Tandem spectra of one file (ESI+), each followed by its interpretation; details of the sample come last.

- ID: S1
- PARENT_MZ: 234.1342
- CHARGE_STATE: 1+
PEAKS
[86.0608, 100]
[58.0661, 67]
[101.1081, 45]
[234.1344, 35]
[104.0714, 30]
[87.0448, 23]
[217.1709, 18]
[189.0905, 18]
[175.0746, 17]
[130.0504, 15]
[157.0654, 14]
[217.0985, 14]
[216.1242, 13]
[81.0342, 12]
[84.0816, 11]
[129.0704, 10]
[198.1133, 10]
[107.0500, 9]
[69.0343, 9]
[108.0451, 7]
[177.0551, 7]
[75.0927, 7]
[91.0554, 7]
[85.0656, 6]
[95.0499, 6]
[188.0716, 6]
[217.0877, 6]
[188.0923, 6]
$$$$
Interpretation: [M+H]+ of C10H19NO5; a weak lead is Hopantenic acid, CC(C)(CO)C(O)C(=O)NCCCC(=O)O or something close to it. Likely class: Carboxylic acids and derivatives. (p = 0.69). RT = 1.8 min.
Assigned peaks: 234.1344: precursor; 216.1242: C10H18NO4+ (H2O lost); 198.1133: C10H16NO3+ (2 H2O lost); 188.0923: C8H14NO4+ (C2H6O lost); 130.0504: C5H8NO3+; 108.0451: C6H6NO+; 107.0500: C7H7O+; 104.0714: C4H10NO2+; 95.0499: C6H7O+; 91.0554: C7H7+; 87.0448: C4H7O2+; 86.0608: C4H8NO+; 85.0656: C5H9O+; 84.0816: C5H10N+; 81.0342: C5H5O+; 69.0343: C4H5O+; 58.0661: C3H8N+
Chance of each structure for C10H19NO5 [M+H]+: Hopantenic acid, CC(C)(CO)C(O)C(=O)NCCCC(=O)O 0.25; none of these 0.75

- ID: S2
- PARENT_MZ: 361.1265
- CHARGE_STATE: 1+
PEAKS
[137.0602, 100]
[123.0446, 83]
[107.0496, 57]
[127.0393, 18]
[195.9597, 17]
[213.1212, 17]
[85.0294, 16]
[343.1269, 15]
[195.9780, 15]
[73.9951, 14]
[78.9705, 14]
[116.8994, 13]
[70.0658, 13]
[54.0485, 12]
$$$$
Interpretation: Fragments with one fitting formula: 127.0393 C6H7O3+, 123.0446 C7H7O2+, 107.0496 C7H7O+, 70.0658 C4H8N+. RT = 2.3 min

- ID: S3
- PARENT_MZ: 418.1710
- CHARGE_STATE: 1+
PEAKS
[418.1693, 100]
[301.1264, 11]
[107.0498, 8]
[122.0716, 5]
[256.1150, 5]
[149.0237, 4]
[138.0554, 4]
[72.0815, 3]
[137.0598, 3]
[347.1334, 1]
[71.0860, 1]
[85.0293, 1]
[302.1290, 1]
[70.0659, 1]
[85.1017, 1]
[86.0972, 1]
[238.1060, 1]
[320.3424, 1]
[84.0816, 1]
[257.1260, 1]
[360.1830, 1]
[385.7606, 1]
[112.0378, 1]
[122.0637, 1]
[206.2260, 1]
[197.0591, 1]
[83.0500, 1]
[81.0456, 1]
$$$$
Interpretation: Fragments with one fitting formula: 149.0237 C8H5O3+, 138.0554 C7H8NO2+, 122.0716 C6H8N3+, 107.0498 C7H7O+, 86.0972 C5H12N+, 85.1017 C6H13+, 85.0293 C4H5O2+, 84.0816 C5H10N+, 83.0500 C5H7O+, 81.0456 C4H5N2+, 72.0815 C4H10N+, 71.0860 C5H11+, 70.0659 C4H8N+. RT = 1.9 min

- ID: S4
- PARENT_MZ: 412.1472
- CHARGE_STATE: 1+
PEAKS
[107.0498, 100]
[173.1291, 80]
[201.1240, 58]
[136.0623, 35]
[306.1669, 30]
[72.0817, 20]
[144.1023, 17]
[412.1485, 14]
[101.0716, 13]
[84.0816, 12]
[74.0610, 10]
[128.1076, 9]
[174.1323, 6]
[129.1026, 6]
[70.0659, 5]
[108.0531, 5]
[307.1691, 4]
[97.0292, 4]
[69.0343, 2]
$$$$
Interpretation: Candidate ion formulas, none certain: C16H22N5O8+ (score 0.24, explains 76%). Fragments with one fitting formula: 173.1291 C8H17N2O2+, 144.1023 C7H14NO2+, 136.0623 C5H6N5+, 129.1026 C6H13N2O+, 128.1076 C7H14NO+, 107.0498 C7H7O+, 101.0716 C4H9N2O+, 84.0816 C5H10N+, 70.0659 C4H8N+. RT = 1.7 min

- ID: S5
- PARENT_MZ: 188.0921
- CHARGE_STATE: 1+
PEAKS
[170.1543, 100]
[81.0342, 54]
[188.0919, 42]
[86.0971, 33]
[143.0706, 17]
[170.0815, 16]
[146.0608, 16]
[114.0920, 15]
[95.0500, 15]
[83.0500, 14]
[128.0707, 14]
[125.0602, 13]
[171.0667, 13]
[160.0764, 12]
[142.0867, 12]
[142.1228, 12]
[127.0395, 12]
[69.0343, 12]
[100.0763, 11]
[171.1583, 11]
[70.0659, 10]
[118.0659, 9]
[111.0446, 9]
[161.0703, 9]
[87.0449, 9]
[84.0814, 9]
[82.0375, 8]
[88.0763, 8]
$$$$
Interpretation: Ion formula C8H14NO4+; adduct and structure open. (p = 0.98). RT = 2.1 min.
Assigned peaks: 188.0919: precursor; 171.0667: C8H11O4+ (NH3 lost); 170.0815: C8H12NO3+ (H2O lost); 143.0706: C7H11O3+ (CH3NO lost); 142.0867: C7H12NO2+ (CH2O2 lost); 128.0707: C6H10NO2+ (C2H4O2 lost); 127.0395: C6H7O3+ (C2H7NO lost); 125.0602: C7H9O2+ (CH5NO2 lost); 114.0920: C6H12NO+ (C2H2O3 lost); 111.0446: C6H7O2+ (C2H7NO2 lost); 100.0763: C5H10NO+ (C3H4O3 lost); 95.0500: C6H7O+ (C2H7NO3 lost); 88.0763: C4H10NO+; 87.0449: C4H7O2+; 86.0971: C5H12N+; 84.0814: C5H10N+; 83.0500: C5H7O+; 81.0342: C5H5O+; 70.0659: C4H8N+; 69.0343: C4H5O+

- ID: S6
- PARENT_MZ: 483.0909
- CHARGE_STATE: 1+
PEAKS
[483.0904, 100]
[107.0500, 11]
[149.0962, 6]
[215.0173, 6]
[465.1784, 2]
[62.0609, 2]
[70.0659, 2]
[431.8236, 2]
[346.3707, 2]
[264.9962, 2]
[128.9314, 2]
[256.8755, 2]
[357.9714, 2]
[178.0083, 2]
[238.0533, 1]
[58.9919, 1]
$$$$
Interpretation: Fragments with one fitting formula: 107.0500 C7H7O+, 70.0659 C4H8N+. RT = 2.3 min

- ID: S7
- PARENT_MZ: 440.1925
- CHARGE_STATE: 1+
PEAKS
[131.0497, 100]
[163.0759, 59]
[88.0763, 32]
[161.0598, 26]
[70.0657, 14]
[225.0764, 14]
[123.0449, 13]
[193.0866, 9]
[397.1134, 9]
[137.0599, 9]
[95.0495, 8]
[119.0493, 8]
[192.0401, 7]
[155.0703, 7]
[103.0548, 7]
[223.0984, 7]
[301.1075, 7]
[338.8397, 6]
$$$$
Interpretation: Ion formula probably C21H30NO9+. (p = 0.89). RT = 2.2 min.
Assigned peaks: 225.0764: C11H13O5+; 223.0984: C12H15O4+; 193.0866: C11H13O3+; 163.0759: C10H11O2+; 161.0598: C10H9O2+; 155.0703: C8H11O3+; 137.0599: C8H9O2+; 131.0497: C9H7O+; 123.0449: C7H7O2+; 119.0493: C8H7O+; 103.0548: C8H7+; 95.0495: C6H7O+

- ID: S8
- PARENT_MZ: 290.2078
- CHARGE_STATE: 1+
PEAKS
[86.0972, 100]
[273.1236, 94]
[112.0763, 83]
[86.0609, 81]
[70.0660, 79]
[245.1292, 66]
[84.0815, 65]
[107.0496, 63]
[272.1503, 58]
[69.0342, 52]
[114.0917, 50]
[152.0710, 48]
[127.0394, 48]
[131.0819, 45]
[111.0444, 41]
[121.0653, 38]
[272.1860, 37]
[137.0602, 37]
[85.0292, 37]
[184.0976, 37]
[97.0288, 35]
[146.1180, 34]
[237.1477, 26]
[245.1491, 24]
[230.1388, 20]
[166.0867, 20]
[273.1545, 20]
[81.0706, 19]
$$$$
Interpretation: Ion formula probably C13H28N3O4+. This spectrum alone may not be enough to confirm it. (p = 0.69). RT = 1.9 min.
Assigned peaks: 152.0710: C8H10NO2+; 146.1180: C7H16NO2+; 137.0602: C8H9O2+; 131.0819: C5H11N2O2+; 127.0394: C6H7O3+; 121.0653: C8H9O+; 114.0917: C6H12NO+; 112.0763: C6H10NO+; 111.0444: C6H7O2+; 107.0496: C7H7O+; 97.0288: C5H5O2+; 86.0972: C5H12N+; 86.0609: C4H8NO+; 85.0292: C4H5O2+; 84.0815: C5H10N+; 81.0706: C6H9+; 70.0660: C4H8N+; 69.0342: C4H5O+

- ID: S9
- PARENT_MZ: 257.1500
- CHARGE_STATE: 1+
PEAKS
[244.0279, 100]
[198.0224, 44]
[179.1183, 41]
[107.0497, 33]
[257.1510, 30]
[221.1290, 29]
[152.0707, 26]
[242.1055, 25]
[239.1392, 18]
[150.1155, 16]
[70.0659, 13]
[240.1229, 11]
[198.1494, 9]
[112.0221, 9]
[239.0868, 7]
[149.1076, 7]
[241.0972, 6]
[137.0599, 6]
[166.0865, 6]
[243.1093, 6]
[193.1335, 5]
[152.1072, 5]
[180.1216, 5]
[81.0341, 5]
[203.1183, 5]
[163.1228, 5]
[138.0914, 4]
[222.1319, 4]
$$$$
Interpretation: Ion formula probably C12H21N2O4+. RT = 2.1 min

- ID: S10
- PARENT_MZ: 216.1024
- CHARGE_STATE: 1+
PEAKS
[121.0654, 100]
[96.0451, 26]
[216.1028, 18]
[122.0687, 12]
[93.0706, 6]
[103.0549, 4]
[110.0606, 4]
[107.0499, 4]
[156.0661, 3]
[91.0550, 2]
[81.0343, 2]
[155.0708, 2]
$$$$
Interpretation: Ion C13H14NO2+, likely [M+H]+ of C13H13NO2; structure open. (p = 0.78). RT = 1.8 min.
Assigned peaks: 216.1028: precursor; 121.0654: C8H9O+ (C5H5NO lost); 96.0451: C5H6NO+; 93.0706: C7H9+

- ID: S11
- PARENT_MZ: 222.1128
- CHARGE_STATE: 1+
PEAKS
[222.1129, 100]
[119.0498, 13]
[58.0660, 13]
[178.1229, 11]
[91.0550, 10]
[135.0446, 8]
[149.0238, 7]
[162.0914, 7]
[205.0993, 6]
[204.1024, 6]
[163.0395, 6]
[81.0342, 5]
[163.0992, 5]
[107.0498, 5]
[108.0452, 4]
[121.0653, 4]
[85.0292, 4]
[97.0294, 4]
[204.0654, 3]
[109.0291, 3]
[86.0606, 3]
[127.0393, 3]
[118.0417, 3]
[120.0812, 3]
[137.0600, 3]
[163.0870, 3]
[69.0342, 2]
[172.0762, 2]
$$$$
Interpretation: Ion formula probably C12H16NO3+. (p = 0.82). RT = 2.1 min.
Assigned peaks: 222.1129: precursor; 204.1024: C12H14NO2+ (H2O lost); 178.1229: C11H16NO+ (CO2 lost); 172.0762: C11H10NO+ (CH6O2 lost); 163.0992: C10H13NO+•; 163.0395: C9H7O3+ (C3H9N lost); 162.0914: C10H12NO+ (C2H4O2 lost); 149.0238: C8H5O3+ (C4H11N lost); 137.0600: C8H9O2+ (C4H7NO lost); 135.0446: C8H7O2+ (C4H9NO lost); 127.0393: C6H7O3+ (C6H9N lost); 121.0653: C8H9O+; 120.0812: C8H10N+; 119.0498: C8H7O+; 118.0417: C8H6O+•; 109.0291: C6H5O2+; 108.0452: C6H6NO+; 107.0498: C7H7O+; 97.0294: C5H5O2+; 91.0550: C7H7+; 86.0606: C4H8NO+; 85.0292: C4H5O2+; 81.0342: C5H5O+; 69.0342: C4H5O+; 58.0660: C3H8N+

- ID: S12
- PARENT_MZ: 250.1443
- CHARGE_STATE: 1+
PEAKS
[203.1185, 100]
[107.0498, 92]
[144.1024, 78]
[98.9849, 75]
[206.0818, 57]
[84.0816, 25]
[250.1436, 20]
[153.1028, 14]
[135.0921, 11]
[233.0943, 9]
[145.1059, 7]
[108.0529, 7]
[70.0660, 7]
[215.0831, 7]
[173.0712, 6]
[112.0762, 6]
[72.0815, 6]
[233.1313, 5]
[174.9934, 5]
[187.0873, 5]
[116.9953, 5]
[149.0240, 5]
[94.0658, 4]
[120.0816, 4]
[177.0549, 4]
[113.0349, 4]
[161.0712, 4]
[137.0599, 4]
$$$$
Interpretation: Ion formula C14H20NO3+; adduct and structure open. (p = 0.99). RT = 1.8 min.
Assigned peaks: 250.1436: precursor; 206.0818: C11H12NO3+ (C3H8 lost); 177.0549: C10H9O3+ (C4H11N lost); 149.0240: C8H5O3+; 144.1024: C7H14NO2+; 120.0816: C8H10N+; 112.0762: C6H10NO+; 107.0498: C7H7O+; 94.0658: C6H8N+; 84.0816: C5H10N+; 72.0815: C4H10N+; 70.0660: C4H8N+

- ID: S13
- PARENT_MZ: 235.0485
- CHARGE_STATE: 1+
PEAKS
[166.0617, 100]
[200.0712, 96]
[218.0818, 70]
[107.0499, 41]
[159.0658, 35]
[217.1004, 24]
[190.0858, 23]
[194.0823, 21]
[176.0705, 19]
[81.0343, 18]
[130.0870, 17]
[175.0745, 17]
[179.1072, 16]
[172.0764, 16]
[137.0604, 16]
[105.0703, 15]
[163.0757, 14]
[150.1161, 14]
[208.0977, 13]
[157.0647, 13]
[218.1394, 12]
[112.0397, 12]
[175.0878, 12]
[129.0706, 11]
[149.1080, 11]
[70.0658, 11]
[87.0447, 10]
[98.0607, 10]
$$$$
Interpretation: Ion formula probably C9H12KN2O3+. This ion alone may not settle the call. RT = 1.7 min

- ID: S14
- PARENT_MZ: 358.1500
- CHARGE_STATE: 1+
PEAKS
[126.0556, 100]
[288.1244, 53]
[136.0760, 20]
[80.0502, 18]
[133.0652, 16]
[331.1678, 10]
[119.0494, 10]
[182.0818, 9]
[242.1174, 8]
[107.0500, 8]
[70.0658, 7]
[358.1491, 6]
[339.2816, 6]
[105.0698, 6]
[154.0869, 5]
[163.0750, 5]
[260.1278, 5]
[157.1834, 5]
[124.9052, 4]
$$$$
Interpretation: Ion formula probably C16H24NO8+. (p = 0.58). RT = 2.5 min.
Assigned peaks: 358.1491: precursor; 182.0818: C9H12NO3+; 154.0869: C8H12NO2+; 136.0760: C8H10NO+; 133.0652: C9H9O+; 126.0556: C6H8NO2+; 119.0494: C8H7O+; 107.0500: C7H7O+; 105.0698: C8H9+; 80.0502: C5H6N+; 70.0658: C4H8N+
Chance of each structure for C16H23NO8 [M+H]+: Bakankoside, C=CC1C(OC2OC(CO)C(O)C(O)C2O)OC=C2C(=O)NCCC21 0.18; none of these 0.82

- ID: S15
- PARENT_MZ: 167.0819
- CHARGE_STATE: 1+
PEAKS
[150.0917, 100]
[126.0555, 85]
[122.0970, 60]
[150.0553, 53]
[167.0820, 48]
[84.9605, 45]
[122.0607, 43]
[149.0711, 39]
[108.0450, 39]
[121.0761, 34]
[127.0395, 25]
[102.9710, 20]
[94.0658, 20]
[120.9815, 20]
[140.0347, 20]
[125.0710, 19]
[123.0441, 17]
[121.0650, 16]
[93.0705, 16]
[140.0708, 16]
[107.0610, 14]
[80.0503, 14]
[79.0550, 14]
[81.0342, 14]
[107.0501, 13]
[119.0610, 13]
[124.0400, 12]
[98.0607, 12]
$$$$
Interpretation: Ion formula C8H11N2O2+; adduct and structure open. (p = 1.00). RT = 2.4 min.
Assigned peaks: 167.0820: precursor; 150.0553: C8H8NO2+ (NH3 lost); 149.0711: C8H9N2O+ (H2O lost); 140.0708: C7H10NO2+ (HCN lost); 126.0555: C6H8NO2+ (C2H3N lost); 125.0710: C6H9N2O+ (C2H2O lost); 124.0400: C6H6NO2+ (C2H5N lost); 123.0441: C7H7O2+ (CH4N2 lost); 122.0607: C7H8NO+ (CH3NO lost); 121.0761: C7H9N2+ (CH2O2 lost); 119.0610: C7H7N2+ (CH4O2 lost); 108.0450: C6H6NO+ (C2H5NO lost); 107.0610: C6H7N2+ (C2H4O2 lost); 107.0501: C7H7O+ (CH4N2O lost); 98.0607: C5H8NO+ (C3H3NO lost); 94.0658: C6H8N+ (C2H3NO2 lost); 93.0705: C7H9+ (CH2N2O2 lost); 81.0342: C5H5O+ (C3H6N2O lost); 80.0503: C5H6N+ (C3H5NO2 lost); 79.0550: C6H7+ (C2H4N2O2 lost)

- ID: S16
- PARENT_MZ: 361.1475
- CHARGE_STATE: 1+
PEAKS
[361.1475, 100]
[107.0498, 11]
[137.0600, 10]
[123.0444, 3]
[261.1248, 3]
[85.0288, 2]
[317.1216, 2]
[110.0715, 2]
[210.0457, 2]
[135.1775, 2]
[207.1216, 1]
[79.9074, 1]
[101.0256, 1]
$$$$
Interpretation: Candidate ion formulas, none certain: C20H25O4S+ (score 0.45, explains 61%); C14H26NaO9+ (score 0.26, explains 55%). Fragments with one fitting formula: 123.0444 C7H7O2+, 110.0715 C5H8N3+, 107.0498 C7H7O+, 85.0288 C4H5O2+. RT = 2.5 min

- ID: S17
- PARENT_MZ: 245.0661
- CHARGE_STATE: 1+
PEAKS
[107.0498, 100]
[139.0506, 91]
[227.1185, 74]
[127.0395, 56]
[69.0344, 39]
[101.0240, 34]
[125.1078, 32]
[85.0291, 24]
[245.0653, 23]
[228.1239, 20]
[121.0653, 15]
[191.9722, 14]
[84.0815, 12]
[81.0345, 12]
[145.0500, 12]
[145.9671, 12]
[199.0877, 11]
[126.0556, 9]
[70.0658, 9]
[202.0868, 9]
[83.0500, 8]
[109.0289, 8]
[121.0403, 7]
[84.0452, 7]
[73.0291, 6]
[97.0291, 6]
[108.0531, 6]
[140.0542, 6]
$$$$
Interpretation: Mass differences fit C6H8O6 to 69.0344. Fragments with one fitting formula: 145.0500 C6H9O4+, 139.0506 C6H7N2O2+, 127.0395 C6H7O3+, 126.0556 C6H8NO2+, 109.0289 C6H5O2+, 107.0498 C7H7O+, 101.0240 C4H5O3+, 97.0291 C5H5O2+, 85.0291 C4H5O2+, 84.0452 C4H6NO+, 83.0500 C5H7O+, 73.0291 C3H5O2+, 70.0658 C4H8N+. RT = 2.2 min

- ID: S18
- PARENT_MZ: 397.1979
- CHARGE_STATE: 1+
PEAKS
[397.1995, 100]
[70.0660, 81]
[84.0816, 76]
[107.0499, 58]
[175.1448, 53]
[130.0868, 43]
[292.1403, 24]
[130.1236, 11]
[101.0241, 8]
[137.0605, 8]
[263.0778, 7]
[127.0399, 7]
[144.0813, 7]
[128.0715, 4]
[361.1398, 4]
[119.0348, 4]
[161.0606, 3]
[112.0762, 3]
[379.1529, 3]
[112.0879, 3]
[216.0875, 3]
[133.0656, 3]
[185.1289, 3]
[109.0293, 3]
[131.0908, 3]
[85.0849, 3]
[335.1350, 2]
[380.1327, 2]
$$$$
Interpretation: Fragments with one fitting formula: 144.0813 C10H10N+, 137.0605 C8H9O2+, 130.1236 C7H16NO+, 130.0868 C6H12NO2+, 127.0399 C6H7O3+, 107.0499 C7H7O+, 101.0241 C4H5O3+, 84.0816 C5H10N+. RT = 1.7 min

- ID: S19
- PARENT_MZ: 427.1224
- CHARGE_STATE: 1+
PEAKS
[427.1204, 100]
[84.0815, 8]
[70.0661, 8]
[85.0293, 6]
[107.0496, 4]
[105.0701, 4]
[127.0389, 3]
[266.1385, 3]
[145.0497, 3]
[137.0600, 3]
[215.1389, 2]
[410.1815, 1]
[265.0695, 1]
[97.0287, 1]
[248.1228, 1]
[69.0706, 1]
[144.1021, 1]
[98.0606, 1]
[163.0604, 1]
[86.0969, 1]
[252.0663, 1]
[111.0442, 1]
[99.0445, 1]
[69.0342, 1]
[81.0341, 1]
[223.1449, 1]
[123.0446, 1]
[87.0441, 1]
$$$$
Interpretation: Mass differences fit C6H10O5 to 265.0695. Fragments with one fitting formula: 123.0446 C7H7O2+, 111.0442 C6H7O2+, 107.0496 C7H7O+, 105.0701 C8H9+, 99.0445 C5H7O2+, 98.0606 C5H8NO+, 97.0287 C5H5O2+, 87.0441 C4H7O2+, 86.0969 C5H12N+, 85.0293 C4H5O2+, 84.0815 C5H10N+, 81.0341 C5H5O+, 69.0706 C5H9+, 69.0342 C4H5O+. RT = 1.7 min

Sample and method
Sample origin: Cyrtopodium glutiniferum
Instrument: Q Exactive Plus
Study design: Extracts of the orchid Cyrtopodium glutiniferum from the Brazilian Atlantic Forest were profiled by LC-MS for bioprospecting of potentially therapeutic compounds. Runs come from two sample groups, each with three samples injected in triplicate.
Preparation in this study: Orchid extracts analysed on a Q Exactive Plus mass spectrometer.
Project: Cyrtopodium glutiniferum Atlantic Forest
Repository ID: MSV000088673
